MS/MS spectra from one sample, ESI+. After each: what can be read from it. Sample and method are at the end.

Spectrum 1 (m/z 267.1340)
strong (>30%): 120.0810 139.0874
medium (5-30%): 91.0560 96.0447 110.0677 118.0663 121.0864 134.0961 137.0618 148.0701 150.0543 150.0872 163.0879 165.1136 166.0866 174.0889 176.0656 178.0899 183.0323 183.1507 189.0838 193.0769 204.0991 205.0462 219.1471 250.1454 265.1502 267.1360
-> Fragment formulas: 150.0543 C8H8NO2+, 120.0810 C8H10N+, 96.0447 C5H6NO+. Tentative composition C13H19N2O4+. Retention time: 1.0 min.

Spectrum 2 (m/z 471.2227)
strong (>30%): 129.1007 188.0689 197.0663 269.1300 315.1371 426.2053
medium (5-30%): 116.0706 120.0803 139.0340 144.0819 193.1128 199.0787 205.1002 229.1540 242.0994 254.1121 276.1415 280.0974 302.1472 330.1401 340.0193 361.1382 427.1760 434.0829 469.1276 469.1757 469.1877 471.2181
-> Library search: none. Formula: undetermined. By mass alone: 120.0803 C8H10N+, 116.0706 C5H10NO2+. Retention time: 1.0 min.

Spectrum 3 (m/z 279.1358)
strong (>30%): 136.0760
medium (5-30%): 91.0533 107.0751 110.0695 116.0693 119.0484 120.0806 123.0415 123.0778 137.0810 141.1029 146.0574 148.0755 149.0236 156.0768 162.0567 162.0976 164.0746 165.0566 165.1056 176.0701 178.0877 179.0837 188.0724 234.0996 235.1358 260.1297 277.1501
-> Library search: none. Formula: undetermined. By mass alone: 136.0760 C8H10NO+, 120.0806 C8H10N+, 116.0693 C5H10NO2+, 91.0533 C7H7+. Retention time: 0.7 min.

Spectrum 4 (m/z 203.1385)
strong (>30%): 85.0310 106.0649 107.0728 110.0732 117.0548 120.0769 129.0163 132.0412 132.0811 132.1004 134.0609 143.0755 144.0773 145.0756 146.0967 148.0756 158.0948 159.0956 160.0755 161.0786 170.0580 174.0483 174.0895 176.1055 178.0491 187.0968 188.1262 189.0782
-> Tentative composition C9H19N2O3+. This scan alone may not settle the call. Much of the strong signal is not assigned to this ion. Retention time: 0.6 min.

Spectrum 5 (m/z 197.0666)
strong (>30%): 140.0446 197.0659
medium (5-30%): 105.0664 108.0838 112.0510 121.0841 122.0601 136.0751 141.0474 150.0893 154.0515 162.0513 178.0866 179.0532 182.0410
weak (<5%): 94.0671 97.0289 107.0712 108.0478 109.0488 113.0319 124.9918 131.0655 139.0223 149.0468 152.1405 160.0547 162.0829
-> Tentatively 1,7-dimethyluric acid, Cn1c(=O)[nH]c2[nH]c(=O)n(C)c2c1=O (C7H8N4O3, [M+H]+). Likely class: Imidazopyrimidines. (p = 0.56). Retention time: 0.8 min.
Possible structures for C7H8N4O3 [M+H]+ (probability): 1,7-dimethyluric acid, Cn1c(=O)[nH]c2[nH]c(=O)n(C)c2c1=O: 56% | 1,9-dimethyluric acid, Cn1c(=O)[nH]c2c([nH]c(=O)n2C)c1=O: 14% | other: 30%

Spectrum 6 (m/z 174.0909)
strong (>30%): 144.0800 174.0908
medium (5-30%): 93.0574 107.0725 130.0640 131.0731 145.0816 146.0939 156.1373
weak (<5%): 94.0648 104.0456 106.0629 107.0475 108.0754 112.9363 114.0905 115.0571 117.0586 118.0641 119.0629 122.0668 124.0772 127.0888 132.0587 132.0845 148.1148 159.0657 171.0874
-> Assigned ions: 144.0800 C10H10N+, 130.0640 C9H8N+, 118.0641 C8H8N+, 107.0475 C7H7O+, 94.0648 C6H8N+. C11H12NO+; most likely C11H11NO as [M+H]+. No structure assigned. (p = 0.82). Retention time: 0.6 min.

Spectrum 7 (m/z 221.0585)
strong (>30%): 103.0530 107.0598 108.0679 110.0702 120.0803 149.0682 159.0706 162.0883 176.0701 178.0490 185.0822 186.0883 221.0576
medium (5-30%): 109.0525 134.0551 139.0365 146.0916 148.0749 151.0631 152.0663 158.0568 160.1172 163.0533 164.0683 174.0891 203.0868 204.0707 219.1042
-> Assigned ions: 185.0822 C10H9N4+, 120.0803 C8H10N+, 110.0702 C5H8N3+, 103.0530 C8H7+. Tentative composition C10H10ClN4+. Retention time: 0.7 min.

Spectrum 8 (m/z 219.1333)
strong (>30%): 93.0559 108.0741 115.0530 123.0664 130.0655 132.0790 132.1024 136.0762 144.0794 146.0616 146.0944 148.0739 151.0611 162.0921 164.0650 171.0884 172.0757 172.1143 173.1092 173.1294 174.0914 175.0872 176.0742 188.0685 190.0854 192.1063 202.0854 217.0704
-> Tentative composition C9H19N2O4+. This scan alone may not settle the call. Retention time: 0.6 min.

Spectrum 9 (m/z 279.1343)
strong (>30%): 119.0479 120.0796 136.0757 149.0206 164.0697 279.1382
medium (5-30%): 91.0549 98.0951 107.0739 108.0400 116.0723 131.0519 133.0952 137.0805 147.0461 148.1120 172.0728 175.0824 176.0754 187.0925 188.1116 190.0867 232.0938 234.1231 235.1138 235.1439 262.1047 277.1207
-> C14H19N2O4+; most likely C14H18N2O4 as [M+H]+. No structure assigned. This scan alone may not settle the call. (p = 0.73). Retention time: 0.9 min.

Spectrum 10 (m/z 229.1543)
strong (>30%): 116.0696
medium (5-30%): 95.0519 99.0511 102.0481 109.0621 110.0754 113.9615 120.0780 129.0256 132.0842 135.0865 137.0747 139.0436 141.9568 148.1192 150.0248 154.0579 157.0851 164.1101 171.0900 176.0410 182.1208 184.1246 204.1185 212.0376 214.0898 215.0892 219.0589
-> Main product ions: 157.0851 C8H13O3+, 116.0696 C5H10NO2+. Tentative composition C11H21N2O3+. (p = 0.59). Retention time: 1.0 min.

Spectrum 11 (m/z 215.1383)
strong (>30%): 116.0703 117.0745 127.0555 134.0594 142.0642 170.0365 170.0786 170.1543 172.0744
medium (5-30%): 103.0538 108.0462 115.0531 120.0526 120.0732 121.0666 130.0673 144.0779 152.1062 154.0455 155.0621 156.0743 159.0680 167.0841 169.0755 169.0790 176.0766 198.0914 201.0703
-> Main product ions: 134.0594 C8H8NO+, 116.0703 C5H10NO2+. Tentative composition C10H19N2O3+. Much of the strong signal is not assigned to this ion. Retention time: 0.6 min.

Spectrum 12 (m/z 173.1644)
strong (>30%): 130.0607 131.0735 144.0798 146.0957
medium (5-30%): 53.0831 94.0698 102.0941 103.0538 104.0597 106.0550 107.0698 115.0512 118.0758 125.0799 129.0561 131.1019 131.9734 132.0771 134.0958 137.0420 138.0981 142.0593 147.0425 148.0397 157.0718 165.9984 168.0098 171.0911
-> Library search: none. Formula: undetermined. Retention time: 0.8 min.

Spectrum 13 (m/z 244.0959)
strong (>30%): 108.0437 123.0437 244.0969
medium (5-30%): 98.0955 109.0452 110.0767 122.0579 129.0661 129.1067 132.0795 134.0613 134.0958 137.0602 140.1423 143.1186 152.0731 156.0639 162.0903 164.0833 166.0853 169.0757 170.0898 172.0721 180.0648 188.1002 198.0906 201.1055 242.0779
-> Fragments: 156.0639 C7H10NO3+, 137.0602 C8H9O2+, 123.0437 C7H7O2+, 108.0437 C6H6NO+. Tentative composition C14H14NO3+. Retention time: 0.7 min.

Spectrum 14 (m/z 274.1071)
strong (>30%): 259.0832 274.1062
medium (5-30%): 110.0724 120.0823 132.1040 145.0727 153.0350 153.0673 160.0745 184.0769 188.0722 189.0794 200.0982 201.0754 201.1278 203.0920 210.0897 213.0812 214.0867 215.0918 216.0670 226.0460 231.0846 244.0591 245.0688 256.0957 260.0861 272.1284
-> Peaks explained: 256.0957 C15H14NO3+, 244.0591 C13H10NO4+, 214.0867 C13H12NO2+, 210.0897 C14H12NO+, 160.0745 C10H10NO+. C15H16NO4+; most likely C15H15NO4 as [M+H]+. No structure assigned. (p = 0.78). Retention time: 0.7 min.

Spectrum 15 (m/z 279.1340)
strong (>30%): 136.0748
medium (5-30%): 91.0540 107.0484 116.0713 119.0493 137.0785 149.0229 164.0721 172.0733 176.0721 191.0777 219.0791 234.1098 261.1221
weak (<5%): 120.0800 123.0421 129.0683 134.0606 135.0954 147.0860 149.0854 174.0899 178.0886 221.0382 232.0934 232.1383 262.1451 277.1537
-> Peaks explained: 136.0748 C8H10NO+, 119.0493 C8H7O+. C14H19N2O4+; most likely C14H18N2O4 as [M+H]+. No structure assigned. Likely class: Carboxylic acids and derivatives. (p = 0.79). Retention time: 0.8 min.

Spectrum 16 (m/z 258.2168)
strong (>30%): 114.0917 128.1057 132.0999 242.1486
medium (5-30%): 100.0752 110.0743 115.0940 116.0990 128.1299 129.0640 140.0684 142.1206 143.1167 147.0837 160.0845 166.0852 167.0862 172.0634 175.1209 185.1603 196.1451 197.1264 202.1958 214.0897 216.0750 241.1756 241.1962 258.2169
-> C13H28N3O2+; most likely C13H27N3O2 as [M+H]+. No structure assigned. This scan alone may not settle the call. (p = 0.70). Retention time: 0.6 min.

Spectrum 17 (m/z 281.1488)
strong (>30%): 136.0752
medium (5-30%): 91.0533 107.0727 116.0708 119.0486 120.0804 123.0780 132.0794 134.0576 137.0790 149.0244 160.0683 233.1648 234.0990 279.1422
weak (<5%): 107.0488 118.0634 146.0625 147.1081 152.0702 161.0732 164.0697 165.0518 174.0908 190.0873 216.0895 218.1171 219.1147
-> Peaks explained: 136.0752 C8H10NO+, 132.0794 C9H10N+, 120.0804 C8H10N+, 119.0486 C8H7O+, 116.0708 C5H10NO2+, 91.0533 C7H7+. Likely Tyrosyl-Valine, CC(C)C(NC(=O)C(N)Cc1ccc(O)cc1)C(=O)O or a close isomer (C14H20N2O4, [M+H]+). Likely class: Carboxylic acids and derivatives. (p = 0.76). Retention time: 0.7 min.
Possible structures for C14H20N2O4 [M+H]+ (probability): Tyrosyl-Valine, CC(C)C(NC(=O)C(N)Cc1ccc(O)cc1)C(=O)O: 15% | 2-(5-aminopentanoylamino)-3-(4-hydroxyphenyl)propanoic acid, NCCCCC(=O)NC(Cc1ccc(O)cc1)C(=O)O: 4% | Val-Tyr, CC(C)C(N)C(=O)NC(Cc1ccc(O)cc1)C(=O)O: 3% | other: 78%

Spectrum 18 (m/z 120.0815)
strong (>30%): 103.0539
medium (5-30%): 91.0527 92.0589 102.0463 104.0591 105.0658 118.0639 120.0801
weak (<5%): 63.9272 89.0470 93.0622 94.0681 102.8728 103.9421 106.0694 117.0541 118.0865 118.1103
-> Composition C8H10N+; not identified further. This scan alone may not settle the call. (p = 0.92). Retention time: 0.6 min.

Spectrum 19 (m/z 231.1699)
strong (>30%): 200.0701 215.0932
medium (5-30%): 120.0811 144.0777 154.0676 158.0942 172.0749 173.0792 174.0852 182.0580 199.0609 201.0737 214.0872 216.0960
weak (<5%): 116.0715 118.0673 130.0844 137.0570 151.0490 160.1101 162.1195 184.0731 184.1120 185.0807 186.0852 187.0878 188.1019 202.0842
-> Tentative composition C11H23N2O3+. This scan alone may not settle the call. Much of the strong signal is not assigned to this ion. Retention time: 0.8 min.

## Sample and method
Listed for the study as a whole: Homo sapiens, Rattus norvegicus
Acquired on: maXis
Preparation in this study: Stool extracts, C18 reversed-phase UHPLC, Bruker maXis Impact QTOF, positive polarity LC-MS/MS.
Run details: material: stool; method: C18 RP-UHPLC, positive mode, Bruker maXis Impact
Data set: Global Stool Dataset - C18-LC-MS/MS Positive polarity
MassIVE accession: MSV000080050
